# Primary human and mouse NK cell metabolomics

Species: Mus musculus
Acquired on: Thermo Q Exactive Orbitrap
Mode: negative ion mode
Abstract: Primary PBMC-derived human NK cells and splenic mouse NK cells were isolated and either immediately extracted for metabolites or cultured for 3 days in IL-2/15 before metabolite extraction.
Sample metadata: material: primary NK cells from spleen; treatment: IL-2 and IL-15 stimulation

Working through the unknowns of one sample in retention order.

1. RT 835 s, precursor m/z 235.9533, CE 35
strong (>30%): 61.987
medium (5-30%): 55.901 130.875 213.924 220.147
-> Likely inorganic or metal-containing ion.

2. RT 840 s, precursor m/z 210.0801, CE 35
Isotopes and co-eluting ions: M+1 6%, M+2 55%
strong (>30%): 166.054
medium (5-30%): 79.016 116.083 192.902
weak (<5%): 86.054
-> Formula candidates: C7H16NO4S- 0.23.

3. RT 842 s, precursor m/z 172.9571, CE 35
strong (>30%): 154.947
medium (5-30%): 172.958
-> Likely inorganic or metal-containing ion.

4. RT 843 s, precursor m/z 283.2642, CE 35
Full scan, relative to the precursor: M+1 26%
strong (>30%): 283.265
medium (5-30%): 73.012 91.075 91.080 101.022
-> Tentative composition C18H35O2-.

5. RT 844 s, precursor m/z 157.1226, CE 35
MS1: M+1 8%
strong (>30%): 157.123 [precursor]
medium (5-30%): 90.970 113.060 [C6H9O2- (C3H8 lost)]
weak (<5%): 74.993 91.076 [C4H11O2- (C5H6 lost)] 94.979 97.065 [C6H9O- (C3H8O lost)] 113.096 [C7H13O- (C2H4O lost)]
-> Tentative composition C9H17O2-.
Candidates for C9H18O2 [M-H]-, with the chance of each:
- 3,5,5-trimethyl-hexanoic acid, CC(CC(=O)O)CC(C)(C)C (28%)
- 2-methyl-2-propylpentanoic acid, CCCC(C)(CCC)C(=O)O (3%)
- something else (69%)

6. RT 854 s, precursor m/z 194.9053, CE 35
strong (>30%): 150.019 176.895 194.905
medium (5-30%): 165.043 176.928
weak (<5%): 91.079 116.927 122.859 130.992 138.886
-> Likely inorganic or metal-containing ion. A better scan would help confirm this.

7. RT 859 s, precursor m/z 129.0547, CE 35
strong (>30%): 58.993 68.995 85.028 [C4H5O2- (C2H4O lost)] 111.044 [C6H7O2- (H2O lost)] 129.055 [precursor]
medium (5-30%): 57.033 [C3H5O- (C3H4O2 lost)] 59.013 [C2H3O2- (C4H6O lost)] 85.065 [C5H9O- (CO2 lost)] 91.079 111.956
-> Tentative composition C6H9O3-. The spectrum may be mixed.

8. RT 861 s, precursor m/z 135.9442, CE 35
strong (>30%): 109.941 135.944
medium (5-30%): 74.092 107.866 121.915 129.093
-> Likely inorganic or metal-containing ion.
